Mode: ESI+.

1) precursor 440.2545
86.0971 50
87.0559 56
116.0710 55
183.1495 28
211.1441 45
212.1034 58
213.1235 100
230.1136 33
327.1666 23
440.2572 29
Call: Fragments with one fitting formula: 116.0710 C5H10NO2+, 87.0559 C3H7N2O+, 86.0971 C5H12N+. Formula: undetermined. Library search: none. Eluted at 0.3 min.

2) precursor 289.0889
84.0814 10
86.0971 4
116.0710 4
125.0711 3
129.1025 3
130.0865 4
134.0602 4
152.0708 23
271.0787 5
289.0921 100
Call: Neutral losses: H2O to 271.0787. Fragments with one fitting formula: 86.0971 C5H12N+, 84.0814 C5H10N+. Formula: undetermined. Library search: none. Eluted at 0.3 min.

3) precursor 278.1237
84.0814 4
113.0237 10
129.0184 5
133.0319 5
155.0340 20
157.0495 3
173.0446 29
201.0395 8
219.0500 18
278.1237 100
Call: [M]+ of C11H20NO7; best candidate, uncertain: C[N+](C)(C)CCOC(=O)CC(O)(CC(=O)O)C(=O)O. Eluted at 0.3 min.
Fragment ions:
- 278.1237: C11H20NO7+ (precursor)
- 219.0500: C8H11O7+ (C3H9N lost)
- 201.0395: C8H9O6+ (C3H11NO lost)
- 173.0446: C7H9O5+ (C4H11NO2 lost)
- 157.0495: C7H9O4+ (C4H11NO3 lost)
- 129.0184: C5H5O4+ (C6H15NO3 lost)
- 113.0237: C5H5O3+ (C6H15NO4 lost)
- 84.0814: C5H10N+ (C6H10O7 lost)
Chance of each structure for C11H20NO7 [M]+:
- C[N+](C)(C)CCOC(=O)CC(O)(CC(=O)O)C(=O)O (0.56)
- C[N+](C)(C)CCOC(=O)C(O)(CC(=O)O)CC(=O)O (0.12)
- C[N+](C)(C)CCOC(=O)CC(C(=O)O)C(O)C(=O)O (0.06)
- something else (0.26)

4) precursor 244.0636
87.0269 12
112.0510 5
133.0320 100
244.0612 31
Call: Formula candidates: C10H14NO4S+, score 0.89. If right, neutral C10H13NO4S, [M+H]+. If C10H14NO4S+: fragment formulas: 133.0320 C5H9O2S+, 87.0269 C4H7S+. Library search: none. Eluted at 0.4 min.

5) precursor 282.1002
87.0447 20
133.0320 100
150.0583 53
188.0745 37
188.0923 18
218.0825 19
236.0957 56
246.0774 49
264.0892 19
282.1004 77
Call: Ion C10H20NO6S+, likely [M+H]+ of C10H19NO6S; structure open. Eluted at 0.4 min.
Fragment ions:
- 282.1004: C10H20NO6S+ (precursor)
- 236.0957: C9H18NO4S+ (CH2O2 lost)
- 188.0923: C8H14NO4+ (C2H6O2S lost)
- 188.0745: C8H14NO2S+ (C2H6O4 lost)
- 150.0583: C5H12NO2S+ (C5H8O4 lost)
- 133.0320: C5H9O2S+ (C5H11NO4 lost)
- 87.0447: C4H7O2+ (C6H13NO4S lost)

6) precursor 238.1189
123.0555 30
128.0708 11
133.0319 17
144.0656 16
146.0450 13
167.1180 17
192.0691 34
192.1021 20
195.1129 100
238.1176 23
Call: Ion C11H16N3O3+, likely [M+H]+ of C11H15N3O3; structure open. Class: Carboxylic acids and derivatives. This scan alone may not settle the call. Eluted at 0.4 min.
Fragment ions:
- 238.1176: C11H16N3O3+ (precursor)
- 195.1129: C10H15N2O2+ (HNCO lost)
- 167.1180: C9H15N2O+ (C2HNO2 lost)
- 144.0656: C6H10NO3+ (C5H6N2 lost)
- 128.0708: C6H10NO2+ (C5H6N2O lost)
- 123.0555: C6H7N2O+ (C5H9NO2 lost)
Chance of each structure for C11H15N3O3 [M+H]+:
- O=C(O)C1CCCN1C(=O)CCc1c[nH]cn1 (in silico) (0.16)
- something else (0.84)

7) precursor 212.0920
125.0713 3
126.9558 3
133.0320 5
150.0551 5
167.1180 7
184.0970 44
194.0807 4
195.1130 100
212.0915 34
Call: Tentative composition C10H14NO4+. This ion alone may not settle the call. Some main peaks are unassigned, so the spectrum may be mixed. Eluted at 0.4 min.

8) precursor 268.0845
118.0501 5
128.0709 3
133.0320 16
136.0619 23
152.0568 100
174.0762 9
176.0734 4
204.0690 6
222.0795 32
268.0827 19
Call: Neutral losses: CH2O2 to 222.0795. Fragments with one fitting formula: 136.0619 C5H6N5+. Formula: undetermined. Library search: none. Eluted at 0.4 min.

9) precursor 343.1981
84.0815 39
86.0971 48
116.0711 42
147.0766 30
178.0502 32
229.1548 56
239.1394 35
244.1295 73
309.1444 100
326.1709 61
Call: Tentative composition C15H27N4O5+. Eluted at 0.4 min.
Fragment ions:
- 326.1709: C15H24N3O5+ (NH3 lost)
- 244.1295: C10H18N3O4+ (C5H9NO lost)
- 239.1394: C12H19N2O3+ (C3H8N2O2 lost)
- 229.1548: C11H21N2O3+ (C4H6N2O2 lost)
- 178.0502: C9H8NO3+ (C6H19N3O2 lost)
- 147.0766: C5H11N2O3+ (C10H16N2O2 lost)
- 116.0711: C5H10NO2+
- 86.0971: C5H12N+
- 84.0815: C5H10N+

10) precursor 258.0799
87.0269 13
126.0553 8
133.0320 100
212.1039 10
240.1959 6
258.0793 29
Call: Fragments with one fitting formula: 126.0553 C6H8NO2+. Formula candidates: C11H16NO4S+, score 0.41. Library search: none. Eluted at 0.4 min.

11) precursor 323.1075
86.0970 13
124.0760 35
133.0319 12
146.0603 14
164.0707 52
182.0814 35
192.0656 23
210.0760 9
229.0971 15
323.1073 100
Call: Tentative composition C15H19N2O4S+. Eluted at 0.4 min.
Fragment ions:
- 323.1073: C15H19N2O4S+ (precursor)
- 229.0971: C13H13N2O2+ (C2H6O2S lost)
- 210.0760: C10H12NO4+ (C5H7NS lost)
- 192.0656: C10H10NO3+ (C5H9NOS lost)
- 182.0814: C9H12NO3+ (C6H7NOS lost)
- 164.0707: C9H10NO2+ (C6H9NO2S lost)
- 146.0603: C9H8NO+ (C6H11NO3S lost)
- 133.0319: C5H9O2S+ (C10H10N2O2 lost)
- 124.0760: C7H10NO+ (C8H9NO3S lost)
- 86.0970: C5H12N+

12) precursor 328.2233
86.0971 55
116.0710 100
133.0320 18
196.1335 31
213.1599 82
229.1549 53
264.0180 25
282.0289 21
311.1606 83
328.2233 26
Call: Ion C16H30N3O4+, likely [M+H]+ of C16H29N3O4; structure open. Eluted at 0.4 min.
Fragment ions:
- 328.2233: C16H30N3O4+ (precursor)
- 229.1549: C11H21N2O3+ (C5H9NO lost)
- 213.1599: C11H21N2O2+ (C5H9NO2 lost)
- 196.1335: C11H18NO2+ (C5H12N2O2 lost)
- 116.0710: C5H10NO2+
- 86.0971: C5H12N+
Chance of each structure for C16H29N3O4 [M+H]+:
- Leu-Val-Pro, CC(C)CC(N)C(=O)NC(C(=O)N1CCCC1C(=O)O)C(C)C (0.08)
- Val-Leu-Pro, CC(C)CC(NC(=O)C(N)C(C)C)C(=O)N1CCCC1C(=O)O (0.06)
- Ile-Val-Pro, CCC(C)C(N)C(=O)NC(C(=O)N1CCCC1C(=O)O)C(C)C (0.06)
- Val-Ile-Pro, CCC(C)C(NC(=O)C(N)C(C)C)C(=O)N1CCCC1C(=O)O (0.03)
- something else (0.77)

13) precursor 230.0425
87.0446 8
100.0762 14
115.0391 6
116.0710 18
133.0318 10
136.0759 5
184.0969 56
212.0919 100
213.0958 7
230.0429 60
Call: Ion formula C10H9NNaO4+; adduct and structure open. This ion alone may not settle the call. Some main peaks are unassigned, so the spectrum may be mixed. Eluted at 0.4 min.

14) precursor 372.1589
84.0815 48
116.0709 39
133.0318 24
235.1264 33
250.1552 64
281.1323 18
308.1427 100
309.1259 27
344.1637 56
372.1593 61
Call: Neutral losses: CO to 344.1637, CH2O2 + H2O to 308.1427. Formula candidates: C16H26N3O5S+, score 0.80. If right, neutral C16H25N3O5S, [M+H]+. If C16H26N3O5S+: fragment formulas: 344.1637 C15H26N3O4S+, 308.1427 C15H22N3O2S+, 281.1323 C14H21N2O2S+, 250.1552 C13H20N3O2+, 235.1264 C13H19N2S+, 133.0318 C5H9O2S+, 116.0709 C5H10NO2+, 84.0815 C5H10N+. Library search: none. Eluted at 0.5 min.

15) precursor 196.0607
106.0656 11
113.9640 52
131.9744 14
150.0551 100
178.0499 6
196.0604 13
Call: [M+H]+ of C9H9NO4; best candidate, uncertain: 4-(carboxymethylamino)benzoic acid, O=C(O)CNc1ccc(C(=O)O)cc1. Eluted at 0.5 min.
Fragment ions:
- 196.0604: C9H10NO4+ (precursor)
- 178.0499: C9H8NO3+ (H2O lost)
- 150.0551: C8H8NO2+ (CH2O2 lost)
- 106.0656: C7H8N+ (C2H2O4 lost)
Chance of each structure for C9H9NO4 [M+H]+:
- 4-(carboxymethylamino)benzoic acid, O=C(O)CNc1ccc(C(=O)O)cc1 (0.54)
- O=C(O)CNc1ccccc1C(=O)O (0.06)
- something else (0.40)

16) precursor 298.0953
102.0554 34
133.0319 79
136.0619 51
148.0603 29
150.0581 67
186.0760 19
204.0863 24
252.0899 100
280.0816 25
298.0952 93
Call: Tentative composition C10H20NO7S+. Eluted at 0.5 min.
Fragment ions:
- 298.0952: C10H20NO7S+ (precursor)
- 252.0899: C9H18NO5S+ (CH2O2 lost)
- 204.0863: C8H14NO5+ (C2H6O2S lost)
- 186.0760: C8H12NO4+ (C2H8O3S lost)
- 150.0581: C5H12NO2S+ (C5H8O5 lost)
- 148.0603: C5H10NO4+ (C5H10O3S lost)
- 133.0319: C5H9O2S+ (C5H11NO5 lost)
- 102.0554: C4H8NO2+ (C6H12O5S lost)
Chance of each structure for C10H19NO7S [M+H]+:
- CSCCC(NC(=O)C(O)C(O)C(O)CO)C(=O)O (in silico) (0.17)
- something else (0.83)

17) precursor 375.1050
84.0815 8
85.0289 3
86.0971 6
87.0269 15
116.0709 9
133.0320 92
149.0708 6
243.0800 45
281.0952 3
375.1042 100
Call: Fragments with one fitting formula: 116.0709 C5H10NO2+, 86.0971 C5H12N+, 84.0815 C5H10N+. Formula: undetermined. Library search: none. Eluted at 0.5 min.

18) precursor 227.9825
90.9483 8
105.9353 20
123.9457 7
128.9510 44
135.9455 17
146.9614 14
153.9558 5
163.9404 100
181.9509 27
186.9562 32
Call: Reads as inorganic or metal-containing ion. Eluted at 1.8 min.

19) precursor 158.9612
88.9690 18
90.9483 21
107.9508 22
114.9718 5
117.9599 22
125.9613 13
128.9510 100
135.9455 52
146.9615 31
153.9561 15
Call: Reads as inorganic or metal-containing ion. Eluted at 1.8 min.

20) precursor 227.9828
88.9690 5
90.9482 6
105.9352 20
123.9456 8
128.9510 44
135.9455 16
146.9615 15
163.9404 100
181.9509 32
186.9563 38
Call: Reads as inorganic or metal-containing ion. Eluted at 3.2 min.

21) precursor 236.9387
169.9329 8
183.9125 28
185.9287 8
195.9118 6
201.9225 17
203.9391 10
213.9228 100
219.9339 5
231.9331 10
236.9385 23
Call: Reads as inorganic or metal-containing ion. Eluted at 3.4 min.

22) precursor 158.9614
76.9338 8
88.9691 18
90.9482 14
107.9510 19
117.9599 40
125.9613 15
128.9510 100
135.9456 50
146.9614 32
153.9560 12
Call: Reads as inorganic or metal-containing ion. Eluted at 3.6 min.

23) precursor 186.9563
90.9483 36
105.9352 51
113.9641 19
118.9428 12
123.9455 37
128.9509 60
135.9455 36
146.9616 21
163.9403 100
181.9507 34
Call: Reads as inorganic or metal-containing ion. Eluted at 4.0 min.

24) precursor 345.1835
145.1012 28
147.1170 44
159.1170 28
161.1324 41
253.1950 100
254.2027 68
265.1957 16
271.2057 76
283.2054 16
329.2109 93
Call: Fragments with one fitting formula: 161.1324 C12H17+, 159.1170 C12H15+, 147.1170 C11H15+, 145.1012 C11H13+. Formula: undetermined. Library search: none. Eluted at 4.0 min.

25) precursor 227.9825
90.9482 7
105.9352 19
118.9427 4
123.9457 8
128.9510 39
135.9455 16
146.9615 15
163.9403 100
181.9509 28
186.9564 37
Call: Reads as inorganic or metal-containing ion. Eluted at 4.1 min.

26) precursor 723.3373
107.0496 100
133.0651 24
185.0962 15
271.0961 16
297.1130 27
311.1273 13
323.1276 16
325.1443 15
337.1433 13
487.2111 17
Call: Formula candidates: C40H51O12+, score 0.73. If right, neutral C40H50O12, [M+H]+. If C40H51O12+: fragments: 487.2111 C30H31O6+, 337.1433 C21H21O4+, 325.1443 C20H21O4+, 323.1276 C20H19O4+, 297.1130 C18H17O4+, 271.0961 C16H15O4+, 185.0962 C13H13O+, 133.0651 C9H9O+, 107.0496 C7H7O+. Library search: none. Eluted at 4.2 min.

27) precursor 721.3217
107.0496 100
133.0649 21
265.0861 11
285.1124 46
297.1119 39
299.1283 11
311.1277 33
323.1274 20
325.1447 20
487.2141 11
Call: Tentative composition C40H49O12+. Eluted at 4.3 min.
Fragment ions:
- 487.2141: C30H31O6+
- 325.1447: C20H21O4+
- 323.1274: C20H19O4+
- 311.1277: C19H19O4+
- 299.1283: C18H19O4+
- 297.1119: C18H17O4+
- 285.1124: C17H17O4+
- 265.0861: C17H13O3+
- 133.0649: C9H9O+
- 107.0496: C7H7O+
Chance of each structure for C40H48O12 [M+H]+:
- COc1cc(CC(CO)C(COCC2C(c3ccc(O)c(OC)c3)OC(c3ccc(O)c(OC)c3)C2CO)Cc2ccc(O)c(OC)c2)ccc1O (0.11)
- something else (0.89)

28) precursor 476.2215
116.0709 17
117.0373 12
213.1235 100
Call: Tentative composition C24H34N3O5S+. Class: Polypeptides. Eluted at 4.3 min.
Fragment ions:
- 213.1235: C10H17N2O3+
- 117.0373: C5H9OS+
- 116.0709: C5H10NO2+

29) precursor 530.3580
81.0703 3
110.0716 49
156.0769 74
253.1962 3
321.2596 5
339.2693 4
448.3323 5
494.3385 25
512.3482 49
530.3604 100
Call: [M+H]+ of C30H47N3O5; probably His-DCA, CC(CCC(=O)NC(Cc1cnc[nH]1)C(=O)O)C1CCC2C3CCC4CC(O)CCC4(C)C3CC(O)C12C or a near isomer. Class: Steroids and steroid derivatives. Eluted at 4.6 min.
Fragment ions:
- 530.3604: C30H48N3O5+ (precursor)
- 512.3482: C30H46N3O4+ (H2O lost)
- 494.3385: C30H44N3O3+ (2 H2O lost)
- 448.3323: C29H42N3O+ (CH6O4 lost)
- 339.2693: C24H35O+ (C6H13N3O4 lost)
- 321.2596: C24H33+
- 253.1962: C19H25+
- 156.0769: C6H10N3O2+
- 110.0716: C5H8N3+
- 81.0703: C6H9+

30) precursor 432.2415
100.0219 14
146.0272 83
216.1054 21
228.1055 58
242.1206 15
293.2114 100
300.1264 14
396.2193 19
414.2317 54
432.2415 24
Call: Ion C21H38NO6S+, likely [M+H]+ of C21H37NO6S; structure open. Eluted at 4.6 min.
Fragment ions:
- 432.2415: C21H38NO6S+ (precursor)
- 414.2317: C21H36NO5S+ (H2O lost)
- 300.1264: C14H22NO4S+ (C7H16O2 lost)
- 293.2114: C18H29O3+ (C3H9NO3S lost)
- 242.1206: C12H20NO2S+ (C9H18O4 lost)
- 228.1055: C11H18NO2S+
- 216.1054: C10H18NO2S+
- 146.0272: C5H8NO2S+
- 100.0219: C4H6NS+
Chance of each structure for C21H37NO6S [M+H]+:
- CCCCCC(O)C(C=CC(=O)CCCCCCCC(=O)O)SCC(N)C(=O)O (in silico) (0.13)
- CCCCCC1OC1C(CC(=O)CCCCCCCC(=O)O)SCC(N)C(=O)O (in silico) (0.07)
- something else (0.80)

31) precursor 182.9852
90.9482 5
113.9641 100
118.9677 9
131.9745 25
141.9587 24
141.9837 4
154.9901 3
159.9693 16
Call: Reads as inorganic or metal-containing ion. Eluted at 4.6 min.

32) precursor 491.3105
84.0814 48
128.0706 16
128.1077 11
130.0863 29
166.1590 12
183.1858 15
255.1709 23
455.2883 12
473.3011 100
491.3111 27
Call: Tentative composition C27H43N2O6+. Eluted at 4.8 min.
Fragment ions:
- 491.3111: C27H43N2O6+ (precursor)
- 473.3011: C27H41N2O5+ (H2O lost)
- 255.1709: C13H23N2O3+
- 183.1858: C11H23N2+
- 166.1590: C11H20N+
- 130.0863: C6H12NO2+
- 128.1077: C7H14NO+
- 128.0706: C6H10NO2+
- 84.0814: C5H10N+

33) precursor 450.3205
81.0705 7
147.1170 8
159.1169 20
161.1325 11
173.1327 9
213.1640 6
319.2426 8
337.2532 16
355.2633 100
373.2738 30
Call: Ion C26H44NO5+, likely [M+NH4]+ of C26H40O5; structure open. Class: Steroids and steroid derivatives. Eluted at 4.8 min.
Fragment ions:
- 373.2738: C24H37O3+ (C2H7NO2 lost)
- 355.2633: C24H35O2+ (C2H9NO3 lost)
- 337.2532: C24H33O+ (C2H11NO4 lost)
- 319.2426: C24H31+ (C2H13NO5 lost)
- 213.1640: C16H21+
- 173.1327: C13H17+
- 161.1325: C12H17+
- 159.1169: C12H15+
- 147.1170: C11H15+
- 81.0705: C6H9+
Chance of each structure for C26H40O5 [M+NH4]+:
- CC(=O)OC1CCC2(C)C(CC(=O)C3C2CCC2(C)C(C(C)CCC(=O)O)CCC32)C1 (0.10)
- CC(=O)OC1CCC2(C)C(C1)C(=O)CC1C2CCC2(C)C(C(C)CCC(=O)O)CCC12 (in silico) (0.04)
- something else (0.86)

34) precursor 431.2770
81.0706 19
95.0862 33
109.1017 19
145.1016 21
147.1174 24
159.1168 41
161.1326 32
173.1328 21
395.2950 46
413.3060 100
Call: Ion C24H40NaO5+, likely [M+Na]+ of C24H40O5; structure open. Class: Steroids and steroid derivatives. Eluted at 4.9 min.
Fragment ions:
- 173.1328: C13H17+
- 161.1326: C12H17+
- 159.1168: C12H15+
- 147.1174: C11H15+
- 145.1016: C11H13+
- 109.1017: C8H13+
- 95.0862: C7H11+
- 81.0706: C6H9+
Chance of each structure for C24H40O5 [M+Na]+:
- cholic acid, CC(CCC(=O)O)C1CCC2C3C(O)CC4CC(O)CCC4(C)C3CC(O)C12C (0.23)
- CC(C(=O)OCCO)C1CCC2C3C(O)CC4CC(O)CCC4(C)C3CCC12C (0.05)
- 3alpha,11beta,12beta-Trihydroxy-5beta-cholan-24-oic Acid, CC(CCC(=O)O)C1CCC2C3CCC4CC(O)CCC4(C)C3C(O)C(O)C12C (0.04)
- 6a,12a-Dihydroxylithocholic acid, CC(CCC(=O)O)C1CCC2C3CC(O)C4CC(O)CCC4(C)C3CC(O)C12C (0.04)
- 1,3,12-Trihydroxycholan-24-oic acid, CC(CCC(=O)O)C1CCC2C3CCC4CC(O)CC(O)C4(C)C3CC(O)C12C (0.03)
- something else (0.61)

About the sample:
Species: Mus musculus
Mass spectrometer: Q Exactive
Sample metadata: treatment: iron-deficient diet; method: C18 reverse phase, ESI positive, Q Exactive, microflow; time: day 8; material: feces; extract: methanol-water (4:1); diet phase: returned to normal diet; health: healthy
Data set: 09182020 Mouse diet study microflow
Keywords: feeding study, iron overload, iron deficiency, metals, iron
